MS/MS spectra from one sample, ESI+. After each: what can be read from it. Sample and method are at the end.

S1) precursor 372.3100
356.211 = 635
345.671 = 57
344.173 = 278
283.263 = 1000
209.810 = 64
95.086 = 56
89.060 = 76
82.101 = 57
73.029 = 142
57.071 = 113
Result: Tentative composition C21H42NO4+. The call may need more than this one scan. Retention time: 11.9 min.
Peak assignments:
  57.071 C4H9+
  73.029 C3H5O2+
  95.086 C7H11+
  283.263 C18H35O2+ loss of C3H7NO2

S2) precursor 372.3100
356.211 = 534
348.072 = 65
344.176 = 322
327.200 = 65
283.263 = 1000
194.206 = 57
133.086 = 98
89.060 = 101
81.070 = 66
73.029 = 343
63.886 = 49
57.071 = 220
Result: Tentative composition C21H42NO4+. The call may need more than this one scan. Retention time: 11.9 min.
Peak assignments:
  57.071 C4H9+
  73.029 C3H5O2+
  81.070 C6H9+
  283.263 C18H35O2+ loss of C3H7NO2

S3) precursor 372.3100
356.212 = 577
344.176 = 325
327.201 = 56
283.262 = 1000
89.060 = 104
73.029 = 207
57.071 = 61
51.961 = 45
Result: Tentative composition C21H42NO4+. The call may need more than this one scan. Retention time: 11.9 min.
Peak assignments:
  57.071 C4H9+
  73.029 C3H5O2+
  283.262 C18H35O2+ loss of C3H7NO2

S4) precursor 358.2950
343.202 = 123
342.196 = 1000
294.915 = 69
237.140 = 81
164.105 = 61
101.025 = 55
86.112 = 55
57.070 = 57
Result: Tentative composition C20H40NO4+. This scan alone may not settle the call. Retention time: 11.9 min.

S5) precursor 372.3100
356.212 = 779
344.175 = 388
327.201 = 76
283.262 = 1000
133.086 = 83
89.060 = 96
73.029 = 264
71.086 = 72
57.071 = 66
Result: Tentative composition C21H42NO4+. This scan alone may not settle the call. Retention time: 11.9 min.
Peak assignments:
  57.071 C4H9+
  71.086 C5H11+
  73.029 C3H5O2+
  283.262 C18H35O2+ loss of C3H7NO2

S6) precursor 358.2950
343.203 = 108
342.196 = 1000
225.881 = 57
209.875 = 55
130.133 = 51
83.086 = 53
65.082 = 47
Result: Tentative composition C20H40NO4+. This scan alone may not settle the call. Retention time: 12.0 min.

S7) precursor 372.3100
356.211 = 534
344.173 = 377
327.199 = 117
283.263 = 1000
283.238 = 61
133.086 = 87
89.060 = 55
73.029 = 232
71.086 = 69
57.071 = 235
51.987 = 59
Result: Tentative composition C21H42NO4+. This scan alone may not settle the call. Retention time: 12.0 min.
Peak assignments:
  57.071 C4H9+
  71.086 C5H11+
  73.029 C3H5O2+
  283.263 C18H35O2+ loss of C3H7NO2

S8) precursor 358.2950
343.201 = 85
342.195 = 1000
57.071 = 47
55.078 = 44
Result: Tentative composition C20H40NO4+. This scan alone may not settle the call. Retention time: 12.0 min.

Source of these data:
Species: Papio
Acquired on: Q Exactive
Preparation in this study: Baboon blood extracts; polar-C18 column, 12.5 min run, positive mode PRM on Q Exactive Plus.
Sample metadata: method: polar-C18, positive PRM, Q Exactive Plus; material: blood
Title: Massive UTEP BB Pos PRM 04192019
Accession: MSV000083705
